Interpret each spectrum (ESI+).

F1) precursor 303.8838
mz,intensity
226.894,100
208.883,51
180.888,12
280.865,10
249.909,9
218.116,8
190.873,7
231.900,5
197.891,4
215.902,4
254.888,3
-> Likely inorganic or metal-containing ion. Elutes at 14.0 min.

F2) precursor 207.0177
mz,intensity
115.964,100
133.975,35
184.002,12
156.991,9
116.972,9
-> Likely inorganic or metal-containing ion. This scan alone may not settle the call. Elutes at 14.0 min.

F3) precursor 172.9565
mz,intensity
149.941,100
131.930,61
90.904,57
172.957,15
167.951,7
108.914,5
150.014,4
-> Likely inorganic or metal-containing ion. Elutes at 14.0 min.

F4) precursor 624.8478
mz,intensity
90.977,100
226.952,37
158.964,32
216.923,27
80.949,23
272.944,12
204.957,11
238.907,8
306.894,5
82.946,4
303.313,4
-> Likely inorganic or metal-containing ion. Elutes at 14.0 min.

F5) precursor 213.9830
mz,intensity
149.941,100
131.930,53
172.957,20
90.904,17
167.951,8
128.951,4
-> Likely inorganic or metal-containing ion. Elutes at 14.0 min.

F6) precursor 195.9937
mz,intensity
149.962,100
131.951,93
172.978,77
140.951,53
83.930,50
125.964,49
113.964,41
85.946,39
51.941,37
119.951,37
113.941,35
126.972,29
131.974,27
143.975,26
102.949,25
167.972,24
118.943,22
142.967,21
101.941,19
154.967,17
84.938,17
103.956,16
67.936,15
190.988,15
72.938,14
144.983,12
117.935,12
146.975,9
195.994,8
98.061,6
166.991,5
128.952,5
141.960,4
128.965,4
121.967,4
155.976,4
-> Likely inorganic or metal-containing ion. Elutes at 14.0 min.

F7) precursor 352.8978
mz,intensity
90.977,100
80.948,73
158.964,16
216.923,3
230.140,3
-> Likely inorganic or metal-containing ion. Elutes at 13.9 min.

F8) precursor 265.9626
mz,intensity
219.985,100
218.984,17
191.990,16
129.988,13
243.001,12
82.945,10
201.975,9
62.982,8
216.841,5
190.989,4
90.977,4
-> Likely inorganic or metal-containing ion. Elutes at 14.0 min.

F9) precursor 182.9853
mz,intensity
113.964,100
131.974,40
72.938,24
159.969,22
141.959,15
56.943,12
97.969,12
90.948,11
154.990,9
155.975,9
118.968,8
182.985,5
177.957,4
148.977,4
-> Likely inorganic or metal-containing ion. Elutes at 14.0 min.

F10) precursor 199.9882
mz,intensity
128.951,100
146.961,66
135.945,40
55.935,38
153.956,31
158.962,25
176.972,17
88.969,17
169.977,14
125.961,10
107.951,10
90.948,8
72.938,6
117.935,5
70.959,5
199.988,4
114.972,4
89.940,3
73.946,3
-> Likely inorganic or metal-containing ion. Elutes at 14.0 min.

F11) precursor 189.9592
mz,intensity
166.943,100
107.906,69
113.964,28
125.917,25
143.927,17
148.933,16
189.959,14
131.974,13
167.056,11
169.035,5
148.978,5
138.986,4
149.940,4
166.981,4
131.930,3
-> Likely inorganic or metal-containing ion. Elutes at 14.0 min.

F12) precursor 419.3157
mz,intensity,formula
71.086,100,C5H11+
149.024,90,C8H5O3+
57.071,45,C4H9+
85.102,43,C6H13+
270.839,11,
243.853,10,
74.097,8,
373.718,6,
186.792,6,
98.090,5,
-> Ion C26H43O4+, likely [M+H]+ of C26H42O4; structure open. Likely class: Benzene and substituted derivatives. Elutes at 14.0 min.
Candidates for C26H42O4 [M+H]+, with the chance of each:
  Diisononyl phthalate, CC(C)CCCCCCOC(=O)c1ccccc1C(=O)OCCCCCCC(C)C 0.30
  Bis(3,5,5-trimethylhexyl) phthalate, CC(CCOC(=O)c1ccccc1C(=O)OCCC(C)CC(C)(C)C)CC(C)(C)C 0.05
  bis(2,4-dimethylheptyl) benzene-1,2-dicarboxylate, CCCC(C)CC(C)COC(=O)c1ccccc1C(=O)OCC(C)CC(C)CCC 0.03
  other 0.62

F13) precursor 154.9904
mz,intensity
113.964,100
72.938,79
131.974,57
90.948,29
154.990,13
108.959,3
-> Likely inorganic or metal-containing ion. Elutes at 14.0 min.

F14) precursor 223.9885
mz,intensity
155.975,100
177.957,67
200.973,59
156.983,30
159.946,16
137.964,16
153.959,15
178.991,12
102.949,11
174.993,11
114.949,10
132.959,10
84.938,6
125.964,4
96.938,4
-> Likely inorganic or metal-containing ion. Elutes at 14.0 min.

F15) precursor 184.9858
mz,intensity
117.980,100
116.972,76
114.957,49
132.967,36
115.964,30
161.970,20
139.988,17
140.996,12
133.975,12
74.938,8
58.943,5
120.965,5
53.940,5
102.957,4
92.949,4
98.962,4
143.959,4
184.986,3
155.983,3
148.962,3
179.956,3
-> Likely inorganic or metal-containing ion. Elutes at 14.0 min.

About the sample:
Source given for the study: environmental samples
MS platform: Q Exactive HF
Study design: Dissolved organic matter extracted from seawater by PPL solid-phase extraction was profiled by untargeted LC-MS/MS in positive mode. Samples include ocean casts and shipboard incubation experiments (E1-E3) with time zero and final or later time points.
Preparation in this study: Seawater DOM solid-phase extracted on PPL cartridges; LC-MS/MS in positive mode on a Q Exactive HF.
Sample metadata: method: LC-MS/MS positive mode, Q Exactive HF; material: seawater dissolved organic matter; extract: PPL solid-phase extraction; setting: ocean cast 43
Title: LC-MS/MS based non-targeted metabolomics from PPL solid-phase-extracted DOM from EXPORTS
Tags: DOM, LC-MS/MS
